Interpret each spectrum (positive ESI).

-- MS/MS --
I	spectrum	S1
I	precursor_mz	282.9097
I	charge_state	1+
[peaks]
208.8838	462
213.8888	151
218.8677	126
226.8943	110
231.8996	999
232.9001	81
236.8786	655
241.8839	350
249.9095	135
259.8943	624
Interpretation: Reads as inorganic or metal-containing ion. Confidence 0.80. Eluted at 545 s.

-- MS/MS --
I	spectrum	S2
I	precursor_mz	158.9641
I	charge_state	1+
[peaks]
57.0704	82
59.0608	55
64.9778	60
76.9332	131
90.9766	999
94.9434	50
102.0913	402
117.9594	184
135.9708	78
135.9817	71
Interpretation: Reads as inorganic or metal-containing ion. A better scan would help confirm this. Confidence 0.78. Eluted at 545 s.

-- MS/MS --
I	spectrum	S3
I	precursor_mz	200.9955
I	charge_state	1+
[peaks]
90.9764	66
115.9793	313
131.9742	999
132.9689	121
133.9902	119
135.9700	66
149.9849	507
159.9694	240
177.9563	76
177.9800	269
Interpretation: Reads as inorganic or metal-containing ion. Confidence 0.80. Eluted at 545 s.

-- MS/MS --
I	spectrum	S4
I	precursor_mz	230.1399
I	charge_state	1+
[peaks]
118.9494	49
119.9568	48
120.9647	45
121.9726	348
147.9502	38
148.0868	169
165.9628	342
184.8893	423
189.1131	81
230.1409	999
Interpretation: Ion formula probably C12H16N5+. Another ion of the same compound would help confirm this. Eluted at 546 s.

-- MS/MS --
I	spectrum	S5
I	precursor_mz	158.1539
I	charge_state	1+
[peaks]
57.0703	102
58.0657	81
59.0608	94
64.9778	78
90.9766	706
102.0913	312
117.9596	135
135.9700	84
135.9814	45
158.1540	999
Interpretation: Likely formula C9H19NO ([M+H]+, ion C9H20NO+). Eluted at 547 s.

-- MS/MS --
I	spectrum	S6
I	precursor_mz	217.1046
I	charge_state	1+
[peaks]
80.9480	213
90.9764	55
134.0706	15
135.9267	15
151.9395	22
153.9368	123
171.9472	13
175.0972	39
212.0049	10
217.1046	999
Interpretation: Reads as inorganic or metal-containing ion. Confidence 0.80. Eluted at 548 s.

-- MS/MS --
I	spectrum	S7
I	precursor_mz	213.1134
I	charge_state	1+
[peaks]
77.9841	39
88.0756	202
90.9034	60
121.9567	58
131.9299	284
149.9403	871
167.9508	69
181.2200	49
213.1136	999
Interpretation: Reads as inorganic or metal-containing ion. Confidence 0.80. Eluted at 548 s.

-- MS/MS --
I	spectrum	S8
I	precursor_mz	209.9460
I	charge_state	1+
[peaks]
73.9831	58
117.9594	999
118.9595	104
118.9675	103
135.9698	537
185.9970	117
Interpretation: Reads as inorganic or metal-containing ion. Confidence 0.80. Eluted at 548 s.

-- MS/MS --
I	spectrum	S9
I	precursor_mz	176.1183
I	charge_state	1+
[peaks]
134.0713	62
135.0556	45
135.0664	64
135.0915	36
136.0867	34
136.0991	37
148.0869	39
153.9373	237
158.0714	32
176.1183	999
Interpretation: Ion formula probably C10H14N3+. A better scan would help confirm this. Eluted at 549 s.

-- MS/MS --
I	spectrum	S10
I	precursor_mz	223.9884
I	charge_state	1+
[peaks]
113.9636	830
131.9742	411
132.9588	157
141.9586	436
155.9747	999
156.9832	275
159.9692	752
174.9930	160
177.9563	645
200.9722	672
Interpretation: Reads as inorganic or metal-containing ion. Confidence 0.80. Eluted at 550 s.

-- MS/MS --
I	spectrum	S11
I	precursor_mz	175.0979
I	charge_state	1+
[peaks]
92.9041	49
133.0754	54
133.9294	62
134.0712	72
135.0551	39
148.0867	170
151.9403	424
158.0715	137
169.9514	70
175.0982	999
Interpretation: Composition C9H11N4+; not identified further. A better scan would help confirm this. Eluted at 551 s.

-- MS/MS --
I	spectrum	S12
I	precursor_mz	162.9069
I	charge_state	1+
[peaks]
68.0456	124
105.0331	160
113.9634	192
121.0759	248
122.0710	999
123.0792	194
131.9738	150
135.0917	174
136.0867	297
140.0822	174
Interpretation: No confident match or formula. Eluted at 551 s.

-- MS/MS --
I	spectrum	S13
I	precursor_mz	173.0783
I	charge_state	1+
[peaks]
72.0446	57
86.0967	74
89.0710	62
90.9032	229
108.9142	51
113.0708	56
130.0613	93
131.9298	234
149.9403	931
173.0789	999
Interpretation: Reads as inorganic or metal-containing ion. A better scan would help confirm this. Confidence 0.78. Eluted at 553 s.

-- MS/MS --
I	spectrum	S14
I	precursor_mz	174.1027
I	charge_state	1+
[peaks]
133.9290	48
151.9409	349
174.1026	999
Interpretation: Ion formula probably C10H12N3+. A better scan would help confirm this. Eluted at 557 s.

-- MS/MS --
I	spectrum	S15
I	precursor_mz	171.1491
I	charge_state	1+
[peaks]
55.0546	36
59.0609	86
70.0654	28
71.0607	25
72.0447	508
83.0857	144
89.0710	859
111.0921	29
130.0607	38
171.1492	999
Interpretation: Likely formula C9H18N2O ([M+H]+, ion C9H19N2O+). Confidence 0.90. Eluted at 557 s.
Structure candidates for C9H18N2O [M+H]+, most likely first: 3-Cyclohexyl-1,1-dimethylurea, CN(C)C(=O)NC1CCCCC1: 28% | not listed: 72%
Peaks: 171.1492: C9H19N2O+ (precursor) | 89.0710: C3H9N2O+ | 83.0857: C6H11+ | 72.0447: C3H6NO+ | 59.0609: C2H7N2+ | 55.0546: C4H7+

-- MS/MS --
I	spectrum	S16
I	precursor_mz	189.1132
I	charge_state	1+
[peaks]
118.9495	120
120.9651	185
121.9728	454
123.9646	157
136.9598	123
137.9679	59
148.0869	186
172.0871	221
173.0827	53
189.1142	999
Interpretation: Reads as inorganic or metal-containing ion. Confidence 0.80. Eluted at 558 s.

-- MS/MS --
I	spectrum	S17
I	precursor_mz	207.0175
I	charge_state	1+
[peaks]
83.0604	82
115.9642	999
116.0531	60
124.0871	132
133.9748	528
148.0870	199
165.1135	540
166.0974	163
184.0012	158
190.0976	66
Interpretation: Unknown. Eluted at 561 s.

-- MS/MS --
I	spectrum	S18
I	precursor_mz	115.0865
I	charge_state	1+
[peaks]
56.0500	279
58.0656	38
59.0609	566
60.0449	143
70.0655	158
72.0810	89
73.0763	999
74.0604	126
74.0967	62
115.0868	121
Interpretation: Likely formula C5H10N2O ([M+H]+, ion C5H11N2O+). Confidence 0.89. Eluted at 562 s.
Structure candidates for C5H10N2O [M+H]+, most likely first: N-(1-aminopropylidene)acetamide, CCC(N)=NC(C)=O: 8% | N-ethanimidoyl-N-methylacetamide, CC(=N)N(C)C(C)=O: 5% | not listed: 87%
Peaks: 115.0868: C5H11N2O+ (precursor) | 74.0604: C3H8NO+ | 73.0763: C3H9N2+ | 72.0810: C4H10N+ | 70.0655: C4H8N+ | 60.0449: C2H6NO+ | 59.0609: C2H7N2+ | 56.0500: C3H6N+

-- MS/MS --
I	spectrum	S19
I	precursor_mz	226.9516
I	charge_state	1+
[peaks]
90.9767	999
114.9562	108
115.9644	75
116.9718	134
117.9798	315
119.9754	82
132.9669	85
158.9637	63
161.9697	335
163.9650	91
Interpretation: Reads as inorganic or metal-containing ion. Confidence 0.80. Eluted at 563 s.

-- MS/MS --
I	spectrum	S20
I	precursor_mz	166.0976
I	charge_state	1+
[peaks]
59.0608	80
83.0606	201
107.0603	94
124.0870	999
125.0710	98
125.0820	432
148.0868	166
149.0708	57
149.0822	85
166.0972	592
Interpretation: Likely formula C8H11N3O ([M+H]+, ion C8H12N3O+). Confidence 0.89. Eluted at 565 s.
Structure candidates for C8H11N3O [M+H]+, most likely first: N-(2,5-dimethylpyrimidin-4-yl)acetamide, CC(=O)Nc1nc(C)ncc1C (in silico): 9% | CC(=O)Nc1cnc(C)nc1C (in silico): 4% | CC(=O)Nc1nc(C)cnc1C (in silico): 4% | not listed: 83%
Peaks: 166.0972: C8H12N3O+ (precursor) | 149.0708: C8H9N2O+ | 148.0868: C8H10N3+ | 125.0710: C6H9N2O+ | 124.0870: C6H10N3+ | 107.0603: C6H7N2+ | 83.0606: C4H7N2+ | 59.0608: C2H7N2+

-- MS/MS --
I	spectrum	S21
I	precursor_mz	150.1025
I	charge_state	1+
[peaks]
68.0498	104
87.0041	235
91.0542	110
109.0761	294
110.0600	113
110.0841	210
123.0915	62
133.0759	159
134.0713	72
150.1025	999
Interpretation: Ion formula probably C8H12N3+. Confidence 0.57. Eluted at 565 s.
Peaks: 150.1025: C8H12N3+ (precursor) | 134.0713: C7H8N3+ | 133.0759: C8H9N2+ | 123.0915: C7H11N2+ | 109.0761: C6H9N2+ | 91.0542: C7H7+ | 68.0498: C4H6N+

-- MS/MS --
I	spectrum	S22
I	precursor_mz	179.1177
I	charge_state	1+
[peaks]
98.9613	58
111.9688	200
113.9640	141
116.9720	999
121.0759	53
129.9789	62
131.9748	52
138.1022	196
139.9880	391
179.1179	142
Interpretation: No confident match or formula. Eluted at 569 s.

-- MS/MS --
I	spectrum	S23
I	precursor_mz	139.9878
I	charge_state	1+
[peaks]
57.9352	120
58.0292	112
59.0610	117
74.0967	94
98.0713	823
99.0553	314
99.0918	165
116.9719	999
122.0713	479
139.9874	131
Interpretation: Probably not a sample metabolite as such: nickel adduct ion, NiC4H6N2+. Confidence 0.60. Eluted at 570 s.

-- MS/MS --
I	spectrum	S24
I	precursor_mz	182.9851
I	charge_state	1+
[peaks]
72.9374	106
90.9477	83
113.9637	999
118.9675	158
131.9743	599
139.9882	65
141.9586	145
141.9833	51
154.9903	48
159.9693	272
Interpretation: Reads as inorganic or metal-containing ion. Confidence 0.80. Eluted at 570 s.

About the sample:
Organism or sample type: Rattus norvegicus
Acquired on: maXis
Run details: material: feces; method: C18 reverse-phase LC-MS/MS, positive polarity
Data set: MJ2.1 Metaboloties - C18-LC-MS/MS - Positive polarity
